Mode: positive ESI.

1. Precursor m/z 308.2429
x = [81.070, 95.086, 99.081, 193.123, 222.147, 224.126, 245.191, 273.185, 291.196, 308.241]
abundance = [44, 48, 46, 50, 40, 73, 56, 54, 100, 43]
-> Small ions: 99.081 C6H11O+, 95.086 C7H11+, 81.070 C6H9+. Formula: undetermined. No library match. Elutes at 16.9 min.

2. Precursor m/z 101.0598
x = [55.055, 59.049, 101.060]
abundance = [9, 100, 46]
assignment = ["C4H7+ loss of CH2O2", "C3H7O+ loss of C2H2O", "precursor"]
-> Composition C5H9O2+; not identified further. Elutes at 16.9 min.
Candidates, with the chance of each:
3-hydroxyisovaleric acid, CC(C)(O)CC(=O)O as [M+H-H2O]+, p=30%
Acetylacetone, CC(=O)CC(C)=O as [M+H]+, p=7%
CCC(=O)C(C)=O as [M+H]+, p=4%
5-valerolactone, O=C1CCCCO1 as [M+H]+, p=3%
other, p=56%

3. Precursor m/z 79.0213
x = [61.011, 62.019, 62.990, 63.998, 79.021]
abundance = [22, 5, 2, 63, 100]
assignment = ["C2H5S+ loss of H2O", "", "", "", "precursor"]
-> Dimethyl sulfoxide, C[S+](C)[O-]; C2H6OS, [M+H]+. No standard was run. Elutes at 16.9 min.
Candidates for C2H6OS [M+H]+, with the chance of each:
Dimethyl sulfoxide, C[S+](C)[O-], p=90%
other, p=10%

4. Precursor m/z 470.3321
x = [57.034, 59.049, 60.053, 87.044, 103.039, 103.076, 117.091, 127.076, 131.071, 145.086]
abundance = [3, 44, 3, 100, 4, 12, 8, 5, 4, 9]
assignment = ["", "C3H7O+", "", "C4H7O2+", "", "C5H11O2+", "C6H13O2+", "C7H11O2+", "", "C7H13O3+"]
-> Ion C22H48NO9+, likely [M+NH4]+ of C22H44O9; structure open. Elutes at 16.9 min.

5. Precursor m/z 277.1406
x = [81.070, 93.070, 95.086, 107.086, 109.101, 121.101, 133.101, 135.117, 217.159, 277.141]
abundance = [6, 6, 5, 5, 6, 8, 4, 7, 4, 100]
assignment = ["C6H9+ loss of C8H13NaO4", "C7H9+ loss of C7H13NaO4", "C7H11+ loss of C7H11NaO4", "C8H11+ loss of C6H11NaO4", "C8H13+ loss of C6H9NaO4", "C9H13+ loss of C5H9NaO4", "C10H13+ loss of C4H9NaO4", "C10H15+ loss of C4H7NaO4", "", "precursor"]
-> Ion C14H22NaO4+, likely [M+Na]+ of C14H22O4; structure open. Elutes at 16.9 min.

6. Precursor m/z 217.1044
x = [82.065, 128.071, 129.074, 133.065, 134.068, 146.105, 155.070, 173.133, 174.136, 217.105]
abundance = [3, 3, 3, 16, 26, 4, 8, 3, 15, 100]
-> Small ions: 82.065 C5H8N+. Formula: undetermined. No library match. Elutes at 17.0 min.

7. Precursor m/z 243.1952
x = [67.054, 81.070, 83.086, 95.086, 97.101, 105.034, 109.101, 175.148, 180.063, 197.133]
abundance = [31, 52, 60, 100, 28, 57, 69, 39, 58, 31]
assignment = ["C5H7+ loss of C9H20O3", "C6H9+ loss of C8H18O3", "C6H11+ loss of C8H16O3", "C7H11+ loss of C7H16O3", "C7H13+ loss of C7H14O3", "", "C8H13+ loss of C6H14O3", "C13H19+ loss of CH8O3", "", ""]
-> Ion C14H27O3+, likely [M+H]+ of C14H26O3; structure open. This scan alone may not settle the call. Elutes at 17.0 min.
Candidates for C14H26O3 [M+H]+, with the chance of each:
methyl 11-oxotridecanoate, CCC(=O)CCCCCCCCCC(=O)OC, p=12%
other, p=88%

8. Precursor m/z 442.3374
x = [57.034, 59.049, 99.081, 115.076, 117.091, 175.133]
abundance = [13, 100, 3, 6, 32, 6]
assignment = ["C3H5O+", "C3H7O+", "", "C6H11O2+", "C6H13O2+", "C9H19O3+"]
-> [M+NH4]+ of C21H44O8, probably PPG (7), CC(O)COC(C)COC(C)COC(C)COC(C)COC(C)COC(C)CO. Likely class: Organooxygen compounds. Elutes at 17.0 min.
Candidates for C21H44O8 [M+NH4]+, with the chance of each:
PPG (7), CC(O)COC(C)COC(C)COC(C)COC(C)COC(C)COC(C)CO, p=85%
CC(O)COCC(C)OCC(C)OCC(C)OCC(C)OCC(C)OCC(C)O, p=3%
other, p=12%

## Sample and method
Instrument: Q Exactive HF
Sample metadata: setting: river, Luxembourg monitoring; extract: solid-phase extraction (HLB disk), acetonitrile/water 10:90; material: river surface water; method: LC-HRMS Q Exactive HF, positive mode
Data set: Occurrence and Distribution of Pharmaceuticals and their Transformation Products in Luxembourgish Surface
